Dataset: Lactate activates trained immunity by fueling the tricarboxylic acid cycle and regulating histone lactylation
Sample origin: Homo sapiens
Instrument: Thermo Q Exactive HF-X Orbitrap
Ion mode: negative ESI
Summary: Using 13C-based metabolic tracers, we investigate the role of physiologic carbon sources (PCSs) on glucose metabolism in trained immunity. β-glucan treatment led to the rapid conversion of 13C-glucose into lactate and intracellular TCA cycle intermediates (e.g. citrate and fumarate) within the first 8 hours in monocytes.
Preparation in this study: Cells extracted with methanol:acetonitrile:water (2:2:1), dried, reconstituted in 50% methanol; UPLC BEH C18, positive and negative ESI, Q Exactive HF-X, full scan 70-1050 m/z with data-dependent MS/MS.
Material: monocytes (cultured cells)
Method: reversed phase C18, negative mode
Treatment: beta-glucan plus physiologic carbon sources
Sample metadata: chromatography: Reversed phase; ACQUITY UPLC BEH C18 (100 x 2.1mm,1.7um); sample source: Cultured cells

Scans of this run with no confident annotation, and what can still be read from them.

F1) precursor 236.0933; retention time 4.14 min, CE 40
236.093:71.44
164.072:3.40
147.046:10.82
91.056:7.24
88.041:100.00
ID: Likely N-lactoyl-phenylalanine, CC(O)C(=O)NC(Cc1ccccc1)C(=O)O or a close isomer (C12H15NO4, [M-H]-).
Structure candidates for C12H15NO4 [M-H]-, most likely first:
  N-lactoyl-phenylalanine, CC(O)C(=O)NC(Cc1ccccc1)C(=O)O: 49%
  1-carboxyethylphenylalanine, CC(NC(Cc1ccccc1)C(=O)O)C(=O)O: 11%
  2-[(2-methoxyacetyl)amino]-3-phenylpropanoic acid, COCC(=O)NC(Cc1ccccc1)C(=O)O: 3%
  other: 37%
Annotated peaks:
  88.041: C3H6NO2-
  91.056: C7H7-
  147.046: C9H7O2- (C3H7NO2 lost)
  236.093: C12H14NO4- precursor

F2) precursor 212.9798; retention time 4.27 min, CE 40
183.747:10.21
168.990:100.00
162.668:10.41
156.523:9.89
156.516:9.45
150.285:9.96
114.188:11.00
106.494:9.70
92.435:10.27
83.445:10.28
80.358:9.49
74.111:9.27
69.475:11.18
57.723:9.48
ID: [M-H]- of C4HF7O2; best candidate, uncertain: PFBA, O=C(O)C(F)(F)C(F)(F)C(F)(F)F. Likely class: Alkyl halides. A better scan would help confirm this.
Structure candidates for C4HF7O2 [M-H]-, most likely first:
  PFBA, O=C(O)C(F)(F)C(F)(F)C(F)(F)F: 61%
  2,3,3,3-tetrafluoro-2-(trifluoromethyl)propanoic acid, O=C(O)C(F)(C(F)(F)F)C(F)(F)F: 4%
  other: 35%
Annotated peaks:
  168.990: C3F7- (CO2 lost)

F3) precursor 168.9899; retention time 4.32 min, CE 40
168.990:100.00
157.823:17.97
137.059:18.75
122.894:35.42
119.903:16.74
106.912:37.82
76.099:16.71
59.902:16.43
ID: Likely inorganic or metal-containing ion.

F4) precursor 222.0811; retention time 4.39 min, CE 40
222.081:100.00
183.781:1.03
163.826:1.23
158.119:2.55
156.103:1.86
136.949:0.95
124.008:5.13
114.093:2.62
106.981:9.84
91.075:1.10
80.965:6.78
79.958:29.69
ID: Likely inorganic or metal-containing ion.

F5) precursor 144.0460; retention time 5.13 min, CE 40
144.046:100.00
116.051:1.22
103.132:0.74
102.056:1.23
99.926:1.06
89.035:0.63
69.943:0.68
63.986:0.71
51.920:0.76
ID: C9H6NO-; most likely C9H7NO as [M-H]-. No structure assigned.

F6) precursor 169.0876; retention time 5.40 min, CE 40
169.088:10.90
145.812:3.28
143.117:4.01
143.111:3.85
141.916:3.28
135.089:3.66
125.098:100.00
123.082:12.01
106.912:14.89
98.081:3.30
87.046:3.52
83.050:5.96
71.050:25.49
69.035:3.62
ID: Mass differences fit CO2 to 125.098, CH2O2 to 123.082. Formula candidates: C9H13O3- 0.88. Under C9H13O3-: fragments: 125.098 C8H13O-, 123.082 C8H11O-, 83.050 C5H7O-, 71.050 C4H7O-. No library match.

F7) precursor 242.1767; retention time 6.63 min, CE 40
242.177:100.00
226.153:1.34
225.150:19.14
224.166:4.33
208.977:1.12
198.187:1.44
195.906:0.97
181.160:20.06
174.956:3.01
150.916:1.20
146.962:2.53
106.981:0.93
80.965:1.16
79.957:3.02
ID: C13H24NO3-; most likely C13H25NO3 as [M-H]-. No structure assigned. A better scan would help confirm this.
Structure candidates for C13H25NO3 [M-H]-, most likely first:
  13-amino-13-oxotridecanoic acid, NC(=O)CCCCCCCCCCCC(=O)O (in silico): 17%
  other: 83%
Annotated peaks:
  181.160: C12H21O- (CH3NO2 lost)
  198.187: C12H24NO- (CO2 lost)
  224.166: C13H22NO2- (H2O lost)
  225.150: C13H21O3- (NH3 lost)
  242.177: C13H24NO3- precursor

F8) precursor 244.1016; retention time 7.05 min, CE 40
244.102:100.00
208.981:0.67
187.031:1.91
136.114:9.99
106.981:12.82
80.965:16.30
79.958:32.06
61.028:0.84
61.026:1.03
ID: Best ion formula, uncertain: C11H18NO3S-.
Annotated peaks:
  80.965: HO3S-
  106.981: C2H3O3S-
  136.114: C9H14N-
  244.102: C11H18NO3S- precursor

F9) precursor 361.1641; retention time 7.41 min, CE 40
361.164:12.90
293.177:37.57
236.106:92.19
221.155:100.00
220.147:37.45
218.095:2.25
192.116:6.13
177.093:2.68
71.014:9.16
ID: Formula candidates: C20H25O6- 0.46. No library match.

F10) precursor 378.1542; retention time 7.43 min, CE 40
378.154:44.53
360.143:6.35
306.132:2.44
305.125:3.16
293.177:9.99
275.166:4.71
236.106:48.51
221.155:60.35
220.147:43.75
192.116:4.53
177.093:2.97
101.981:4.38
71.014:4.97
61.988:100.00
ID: Best ion formula, uncertain: C17H25NNaO7-. Another ion of the same compound would help confirm this.
Annotated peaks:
  71.014: C3H3O2-
  221.155: C14H21O2-
  275.166: C15H24NaO3-
  360.143: C17H23NNaO6- (H2O lost)
  378.154: C17H25NNaO7- precursor

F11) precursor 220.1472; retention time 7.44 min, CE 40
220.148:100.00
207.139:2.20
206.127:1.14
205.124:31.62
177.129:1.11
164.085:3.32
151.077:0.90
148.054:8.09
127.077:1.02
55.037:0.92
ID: Mass differences fit C4H8 to 164.085. Formula candidates: C12H18N3O- 0.12. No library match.

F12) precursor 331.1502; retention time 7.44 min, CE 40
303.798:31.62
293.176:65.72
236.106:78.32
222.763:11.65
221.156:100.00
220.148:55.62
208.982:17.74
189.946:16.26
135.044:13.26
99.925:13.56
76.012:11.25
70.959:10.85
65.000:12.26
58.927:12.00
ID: C17H26ClO4-; most likely C17H26O4 as [M+Cl]-. No structure assigned. The selected precursor is its M+2 isotope peak.

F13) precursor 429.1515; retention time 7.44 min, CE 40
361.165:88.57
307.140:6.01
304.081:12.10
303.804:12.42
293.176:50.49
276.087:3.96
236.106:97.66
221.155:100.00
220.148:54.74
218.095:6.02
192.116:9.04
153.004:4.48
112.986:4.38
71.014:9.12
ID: Formula candidates: C18H25N2O10- 0.26. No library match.

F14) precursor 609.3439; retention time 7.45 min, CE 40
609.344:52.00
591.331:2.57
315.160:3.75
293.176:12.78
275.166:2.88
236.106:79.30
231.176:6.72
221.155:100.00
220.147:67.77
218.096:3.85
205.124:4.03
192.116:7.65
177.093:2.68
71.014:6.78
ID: Formula candidates: C36H49O8- 0.79; C31H49N2O10- 0.09. If right, neutral C36H50O8, [M-H]-. Under C36H49O8-: main product ions: 293.176 C17H25O4-, 231.176 C16H23O-, 221.155 C14H21O2-, 205.124 C13H17O2-, 71.014 C3H3O2-. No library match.

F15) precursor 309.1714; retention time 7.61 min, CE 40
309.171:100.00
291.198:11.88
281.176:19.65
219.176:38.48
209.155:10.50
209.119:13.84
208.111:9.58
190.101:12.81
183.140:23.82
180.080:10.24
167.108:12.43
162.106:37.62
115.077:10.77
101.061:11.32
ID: C17H25O5-; most likely C17H26O5 as [M-H]-. No structure assigned.
Annotated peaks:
  101.061: C5H9O2-
  115.077: C6H11O2-
  167.108: C10H15O2-
  183.140: C11H19O2-
  209.119: C12H17O3-
  209.155: C13H21O2-
  219.176: C15H23O- (C2H2O4 lost)
  281.176: C16H25O4- (CO lost)
  309.171: C17H25O5- precursor

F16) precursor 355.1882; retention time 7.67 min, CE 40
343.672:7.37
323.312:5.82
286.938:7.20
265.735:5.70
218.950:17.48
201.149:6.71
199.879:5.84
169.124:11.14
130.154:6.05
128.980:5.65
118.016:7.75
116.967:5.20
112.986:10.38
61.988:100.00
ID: Formula candidates: C17H27N2O6- 0.21. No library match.

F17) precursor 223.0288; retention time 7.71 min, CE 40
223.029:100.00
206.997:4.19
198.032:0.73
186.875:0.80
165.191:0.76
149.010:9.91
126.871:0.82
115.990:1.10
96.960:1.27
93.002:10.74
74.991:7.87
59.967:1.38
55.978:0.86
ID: Formula candidates: C7H11O6S- 0.89; C8H7N4O2S- 0.11. If right, neutral C7H12O6S, [M-H]-. Under C7H11O6S-: fragment formulas: 206.997 C6H7O6S-, 149.010 C4H5O6-, 96.960 HO4S-, 93.002 C2H5O2S-, 74.991 C2H3OS-. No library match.

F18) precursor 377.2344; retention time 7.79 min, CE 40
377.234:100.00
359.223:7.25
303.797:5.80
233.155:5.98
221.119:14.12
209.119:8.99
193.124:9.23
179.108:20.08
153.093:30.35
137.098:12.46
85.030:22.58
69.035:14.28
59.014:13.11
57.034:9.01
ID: C22H33O5-; most likely C22H34O5 as [M-H]-. No structure assigned. The spectrum may be mixed.
Annotated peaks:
  57.034: C3H5O-
  59.014: C2H3O2-
  69.035: C4H5O-
  85.030: C4H5O2-
  137.098: C9H13O-
  153.093: C9H13O2-
  179.108: C11H15O2-
  193.124: C12H17O2-
  209.119: C12H17O3-
  221.119: C13H17O3-
  233.155: C15H21O2-
  359.223: C22H31O4- (H2O lost)
  377.234: C22H33O5- precursor

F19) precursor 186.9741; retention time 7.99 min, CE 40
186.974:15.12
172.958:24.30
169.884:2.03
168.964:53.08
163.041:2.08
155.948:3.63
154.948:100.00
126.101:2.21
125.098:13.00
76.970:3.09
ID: Likely inorganic or metal-containing ion.

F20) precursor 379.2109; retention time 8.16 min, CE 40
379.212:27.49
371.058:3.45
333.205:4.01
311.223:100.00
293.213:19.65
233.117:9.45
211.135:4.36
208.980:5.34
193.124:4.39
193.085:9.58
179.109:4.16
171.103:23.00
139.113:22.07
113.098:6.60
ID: Best ion formula, uncertain: C19H32NaO6-. Another ion of the same compound would help confirm this.
Annotated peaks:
  113.098: C7H13O-
  139.113: C9H15O-
  171.103: C9H15O3-
  179.109: C11H15O2-
  193.085: C9H14NaO3-
  193.124: C12H17O2-
  211.135: C12H19O3-
  233.117: C12H18NaO3-
  333.205: C18H30NaO4- (CH2O2 lost)
  379.212: C19H32NaO6- precursor

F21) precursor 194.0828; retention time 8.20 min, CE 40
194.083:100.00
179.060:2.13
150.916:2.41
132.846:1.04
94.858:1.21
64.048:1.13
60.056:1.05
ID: Best ion formula, uncertain: C10H12NO3-.

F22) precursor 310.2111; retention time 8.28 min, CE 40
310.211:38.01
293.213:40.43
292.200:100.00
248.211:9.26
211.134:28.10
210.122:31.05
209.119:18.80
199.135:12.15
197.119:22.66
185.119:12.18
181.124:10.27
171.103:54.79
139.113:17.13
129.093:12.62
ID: C18H29O4-; most likely C18H30O4 as [M-H]-. No structure assigned. The selected precursor is its M+1 isotope peak.

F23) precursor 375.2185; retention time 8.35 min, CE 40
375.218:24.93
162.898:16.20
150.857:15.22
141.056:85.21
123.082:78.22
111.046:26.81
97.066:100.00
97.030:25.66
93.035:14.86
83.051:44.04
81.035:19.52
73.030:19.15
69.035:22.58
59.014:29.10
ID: C22H31O5-; most likely C22H32O5 as [M-H]-. No structure assigned.
Annotated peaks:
  59.014: C2H3O2-
  69.035: C4H5O-
  73.030: C3H5O2-
  81.035: C5H5O-
  83.051: C5H7O-
  93.035: C6H5O-
  97.030: C5H5O2-
  97.066: C6H9O-
  111.046: C6H7O2-
  123.082: C8H11O-
  141.056: C7H9O3-
  375.218: C22H31O5- precursor

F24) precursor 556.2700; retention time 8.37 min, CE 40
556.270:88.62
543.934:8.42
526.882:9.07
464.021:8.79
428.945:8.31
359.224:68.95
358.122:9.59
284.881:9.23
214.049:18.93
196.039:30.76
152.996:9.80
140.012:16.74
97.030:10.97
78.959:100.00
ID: Formula candidates: C27H43NO9P- 0.64. If right, neutral C27H44NO9P, [M-H]-. Under C27H43NO9P-: fragments: 214.049 C5H13NO6P-, 196.039 C5H11NO5P-, 152.996 C3H6O5P-, 140.012 C2H7NO4P-, 97.030 C5H5O2-, 78.959 O3P-. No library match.

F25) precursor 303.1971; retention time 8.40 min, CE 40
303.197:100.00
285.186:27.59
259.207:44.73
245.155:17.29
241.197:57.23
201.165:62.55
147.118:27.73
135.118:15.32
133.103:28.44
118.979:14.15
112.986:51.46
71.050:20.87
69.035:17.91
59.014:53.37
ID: A weak lead: FA 19:5;O, C19H28O3, [M-H]-.
Annotated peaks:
  59.014: C2H3O2-
  69.035: C4H5O-
  71.050: C4H7O-
  133.103: C10H13-
  135.118: C10H15-
  147.118: C11H15-
  201.165: C15H21-
  241.197: C18H25- (CH2O3 lost)
  245.155: C16H21O2- (C3H6O lost)
  259.207: C18H27O- (CO2 lost)
  285.186: C19H25O2- (H2O lost)
  303.197: C19H27O3- precursor

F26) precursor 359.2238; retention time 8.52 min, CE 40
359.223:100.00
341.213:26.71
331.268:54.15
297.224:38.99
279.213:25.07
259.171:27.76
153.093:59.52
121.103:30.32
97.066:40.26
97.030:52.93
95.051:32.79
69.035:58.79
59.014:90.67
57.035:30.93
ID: A weak lead: FA 22:6;O2, C22H32O4, [M-H]-.
Annotated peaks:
  57.035: C3H5O-
  59.014: C2H3O2-
  69.035: C4H5O-
  95.051: C6H7O-
  97.030: C5H5O2-
  97.066: C6H9O-
  121.103: C9H13-
  153.093: C9H13O2-
  259.171: C17H23O2-
  279.213: C21H27- (CH4O4 lost)
  297.224: C21H29O- (CH2O3 lost)
  341.213: C22H29O3- (H2O lost)
  359.223: C22H31O4- precursor

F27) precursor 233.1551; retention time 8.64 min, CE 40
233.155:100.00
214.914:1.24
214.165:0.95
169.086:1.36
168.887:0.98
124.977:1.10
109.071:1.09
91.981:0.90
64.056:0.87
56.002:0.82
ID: Ion formula C15H21O2-; adduct and structure open. Possibly formed in the source.

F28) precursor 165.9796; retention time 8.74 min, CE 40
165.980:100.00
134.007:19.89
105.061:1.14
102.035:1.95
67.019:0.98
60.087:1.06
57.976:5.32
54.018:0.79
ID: Likely 2-Mercaptobenzothiazole, Sc1nc2ccccc2s1 or a close isomer (C7H5NS2, [M-H]-).
Structure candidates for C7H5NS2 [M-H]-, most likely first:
  2-Mercaptobenzothiazole, Sc1nc2ccccc2s1: 46%
  other: 54%
Annotated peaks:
  57.976: CNS-
  102.035: C7H4N- (S2 lost)
  134.007: C7H4NS- (S lost)
  165.980: C7H4NS2- precursor

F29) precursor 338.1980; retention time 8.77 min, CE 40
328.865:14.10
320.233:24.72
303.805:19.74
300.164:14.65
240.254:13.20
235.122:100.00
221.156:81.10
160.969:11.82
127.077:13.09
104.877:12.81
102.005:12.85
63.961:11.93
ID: Formula candidates: C18H28NO5- 0.59. If right, neutral C18H29NO5, [M-H]-. Under C18H28NO5-: fragments: 221.156 C14H21O2-, 127.077 C7H11O2-. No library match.
